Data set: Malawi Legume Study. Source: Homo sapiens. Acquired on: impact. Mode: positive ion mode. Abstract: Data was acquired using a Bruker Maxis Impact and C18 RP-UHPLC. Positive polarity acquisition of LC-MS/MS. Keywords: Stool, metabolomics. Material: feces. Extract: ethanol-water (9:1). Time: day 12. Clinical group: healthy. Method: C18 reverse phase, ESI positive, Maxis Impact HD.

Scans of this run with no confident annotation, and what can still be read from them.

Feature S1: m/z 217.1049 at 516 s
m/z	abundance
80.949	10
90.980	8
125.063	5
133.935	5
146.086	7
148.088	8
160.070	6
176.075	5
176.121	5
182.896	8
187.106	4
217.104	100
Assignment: Reads as inorganic or metal-containing ion. A better scan would help confirm this. Confidence 0.78.

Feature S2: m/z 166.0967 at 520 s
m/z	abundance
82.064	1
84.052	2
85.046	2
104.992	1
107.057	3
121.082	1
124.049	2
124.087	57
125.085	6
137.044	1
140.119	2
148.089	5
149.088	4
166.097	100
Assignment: Ion formula probably C8H12N3O+. A better scan would help confirm this. Confidence 0.77.
Annotated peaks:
124.087 C6H10N3+
166.097 C8H12N3O+ (precursor)
Chance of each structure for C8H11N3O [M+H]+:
6% N-(2,5-dimethylpyrimidin-4-yl)acetamide, CC(=O)Nc1nc(C)ncc1C (in silico)
3% CC(=O)Nc1cnc(C)nc1C (in silico)
3% CC(=O)Nc1nc(C)cnc1C (in silico)
88% other

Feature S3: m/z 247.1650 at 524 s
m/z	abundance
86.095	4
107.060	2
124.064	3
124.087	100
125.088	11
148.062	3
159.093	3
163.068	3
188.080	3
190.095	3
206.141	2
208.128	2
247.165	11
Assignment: Ion formula probably C12H19N6+. Confidence 0.74.
Annotated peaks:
124.087 C6H10N3+
247.165 C12H19N6+ (precursor)

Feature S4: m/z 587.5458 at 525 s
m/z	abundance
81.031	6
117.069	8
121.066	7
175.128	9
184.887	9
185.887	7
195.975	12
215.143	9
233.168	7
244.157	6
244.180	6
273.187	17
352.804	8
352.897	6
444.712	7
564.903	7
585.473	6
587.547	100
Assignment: Ion formula probably C36H72N2NaO2+. This ion alone may not settle the call.

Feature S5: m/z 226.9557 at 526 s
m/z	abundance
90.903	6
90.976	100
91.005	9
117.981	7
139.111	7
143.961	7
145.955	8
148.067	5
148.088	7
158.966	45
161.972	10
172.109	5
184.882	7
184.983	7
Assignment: Reads as inorganic or metal-containing ion. Confidence 0.80.

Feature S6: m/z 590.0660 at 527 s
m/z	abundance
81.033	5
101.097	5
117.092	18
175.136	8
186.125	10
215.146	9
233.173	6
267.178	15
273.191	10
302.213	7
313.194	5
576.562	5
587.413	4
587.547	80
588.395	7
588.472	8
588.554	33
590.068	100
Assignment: Reads as inorganic or metal-containing ion. Confidence 0.80.

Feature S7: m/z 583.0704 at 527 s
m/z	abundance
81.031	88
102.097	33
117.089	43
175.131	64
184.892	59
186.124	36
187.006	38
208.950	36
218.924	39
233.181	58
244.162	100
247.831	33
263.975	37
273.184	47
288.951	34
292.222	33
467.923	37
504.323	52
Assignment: Reads as inorganic or metal-containing ion. A better scan would help confirm this. Confidence 0.60.

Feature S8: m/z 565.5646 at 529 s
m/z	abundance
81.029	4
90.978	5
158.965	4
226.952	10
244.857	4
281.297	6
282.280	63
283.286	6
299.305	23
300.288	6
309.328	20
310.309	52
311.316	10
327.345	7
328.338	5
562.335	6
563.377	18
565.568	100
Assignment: [M+H]+ of C36H72N2O2; a weak lead is N-[2-(hexadecanoylamino)ethyl]octadecanamide, CCCCCCCCCCCCCCCCCC(=O)NCCNC(=O)CCCCCCCCCCCCCCC or something close to it. Confidence 0.68.
Annotated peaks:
281.297 C18H37N2+
282.280 C18H36NO+
299.305 C18H39N2O+
300.288 C18H38NO2+
309.328 C20H41N2+
310.309 C20H40NO+
565.568 C36H73N2O2+ (precursor)
Chance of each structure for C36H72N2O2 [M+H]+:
68% N-[2-(hexadecanoylamino)ethyl]octadecanamide, CCCCCCCCCCCCCCCCCC(=O)NCCNC(=O)CCCCCCCCCCCCCCC
32% other

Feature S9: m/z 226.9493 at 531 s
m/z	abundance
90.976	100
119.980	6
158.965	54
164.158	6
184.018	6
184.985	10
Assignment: Reads as inorganic or metal-containing ion. Confidence 0.80.

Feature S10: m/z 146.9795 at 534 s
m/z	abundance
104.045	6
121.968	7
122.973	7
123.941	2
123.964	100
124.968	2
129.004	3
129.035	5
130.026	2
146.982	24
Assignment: Reads as inorganic or metal-containing ion. Confidence 0.80.

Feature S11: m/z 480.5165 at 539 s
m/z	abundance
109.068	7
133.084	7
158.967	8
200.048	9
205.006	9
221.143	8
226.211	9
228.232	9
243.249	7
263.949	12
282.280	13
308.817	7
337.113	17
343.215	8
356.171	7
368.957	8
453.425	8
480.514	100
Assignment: Ion formula probably C32H66NO+. A better scan would help confirm this.

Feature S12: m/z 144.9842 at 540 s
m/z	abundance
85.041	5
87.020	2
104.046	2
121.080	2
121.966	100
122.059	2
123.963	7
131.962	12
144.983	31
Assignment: Ion formula probably C5H2N2NaS+. A better scan would help confirm this. Some main peaks are unassigned, so the spectrum may be mixed.

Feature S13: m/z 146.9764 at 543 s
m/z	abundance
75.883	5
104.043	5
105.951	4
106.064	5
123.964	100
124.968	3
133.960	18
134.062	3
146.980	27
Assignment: Reads as inorganic or metal-containing ion. Confidence 0.80.

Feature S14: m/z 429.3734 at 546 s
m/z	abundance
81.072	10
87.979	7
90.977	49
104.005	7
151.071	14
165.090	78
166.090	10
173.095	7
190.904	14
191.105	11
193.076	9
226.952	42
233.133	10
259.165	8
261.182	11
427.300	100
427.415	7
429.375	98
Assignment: Ion formula probably C29H49O2+.

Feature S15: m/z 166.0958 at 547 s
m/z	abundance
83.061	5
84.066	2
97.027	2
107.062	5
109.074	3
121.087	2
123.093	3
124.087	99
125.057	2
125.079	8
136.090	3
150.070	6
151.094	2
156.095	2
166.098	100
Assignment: C8H12N3O+; most likely C8H11N3O as [M+H]+. No structure assigned. Confidence 0.87.
Annotated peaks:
83.061 C4H7N2+
107.062 C6H7N2+
124.087 C6H10N3+
166.098 C8H12N3O+ (precursor)
Chance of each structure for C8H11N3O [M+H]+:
8% CC(=O)Nc1ccc(C)c(N)n1 (in silico)
4% CC(=O)Nc1cc(C)cc(N)n1 (in silico)
3% CC(=O)Nc1nc(N)ccc1C (in silico)
85% other

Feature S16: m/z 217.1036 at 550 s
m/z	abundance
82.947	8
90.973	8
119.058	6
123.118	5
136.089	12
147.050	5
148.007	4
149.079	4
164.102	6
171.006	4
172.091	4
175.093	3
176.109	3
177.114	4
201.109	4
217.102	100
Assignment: Reads as inorganic or metal-containing ion. A better scan would help confirm this. Confidence 0.72.

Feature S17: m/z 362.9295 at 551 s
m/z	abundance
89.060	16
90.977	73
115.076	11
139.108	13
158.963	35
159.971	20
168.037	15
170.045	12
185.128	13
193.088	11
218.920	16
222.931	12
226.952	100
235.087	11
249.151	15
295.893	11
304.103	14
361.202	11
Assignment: Reads as inorganic or metal-containing ion. A better scan would help confirm this. Confidence 0.55.

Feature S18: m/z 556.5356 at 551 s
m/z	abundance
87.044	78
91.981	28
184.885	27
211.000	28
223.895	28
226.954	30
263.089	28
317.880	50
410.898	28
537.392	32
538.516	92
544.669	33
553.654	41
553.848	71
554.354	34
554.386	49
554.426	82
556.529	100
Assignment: Small ions: 87.044 C4H7O2+. No confident formula. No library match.

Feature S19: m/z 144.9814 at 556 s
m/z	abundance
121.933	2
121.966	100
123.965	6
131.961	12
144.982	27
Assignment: Reads as inorganic or metal-containing ion. Confidence 0.80.

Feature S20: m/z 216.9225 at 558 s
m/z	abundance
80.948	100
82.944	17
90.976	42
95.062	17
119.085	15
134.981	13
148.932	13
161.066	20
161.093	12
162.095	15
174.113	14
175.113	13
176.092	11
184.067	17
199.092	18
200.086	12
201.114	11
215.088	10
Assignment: Reads as salt cluster ion (C2O2ClF3Na3+). A better scan would help confirm this. Confidence 0.95.

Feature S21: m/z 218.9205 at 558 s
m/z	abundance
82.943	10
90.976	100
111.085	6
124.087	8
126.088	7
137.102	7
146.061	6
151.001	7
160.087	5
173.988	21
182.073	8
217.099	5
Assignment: Reads as inorganic or metal-containing ion. Confidence 0.80.

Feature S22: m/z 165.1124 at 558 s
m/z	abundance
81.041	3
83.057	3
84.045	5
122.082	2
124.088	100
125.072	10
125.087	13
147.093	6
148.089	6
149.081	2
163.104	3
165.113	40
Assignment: Candidate ion formulas, none certain: C8H13N4+, score 0.28. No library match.

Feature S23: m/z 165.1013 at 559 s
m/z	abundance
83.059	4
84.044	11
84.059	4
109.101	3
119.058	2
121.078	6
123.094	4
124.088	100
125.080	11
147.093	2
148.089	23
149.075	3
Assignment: Candidate ion formulas, none certain: C9H13N2O+, score 0.83. Top candidate: [M+H]+ of C9H12N2O. Under C9H13N2O+: main product ions: 84.044 C4H6NO+, 83.059 C4H7N2+. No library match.

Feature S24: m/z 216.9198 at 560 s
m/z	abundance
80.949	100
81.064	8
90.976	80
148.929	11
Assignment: Reads as salt cluster ion (C2H2O4ClNa4+). Confidence 0.97.

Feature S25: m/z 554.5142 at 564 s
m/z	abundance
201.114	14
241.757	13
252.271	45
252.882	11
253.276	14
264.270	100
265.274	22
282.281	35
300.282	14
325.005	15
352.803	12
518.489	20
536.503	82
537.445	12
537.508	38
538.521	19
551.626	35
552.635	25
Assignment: Probably Cer 34:1;O3, C34H67NO4, as [M+H]+. Confidence 0.76.
Annotated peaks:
264.270 C18H34N+
282.281 C18H36NO+
518.489 C34H64NO2+
536.503 C34H66NO3+
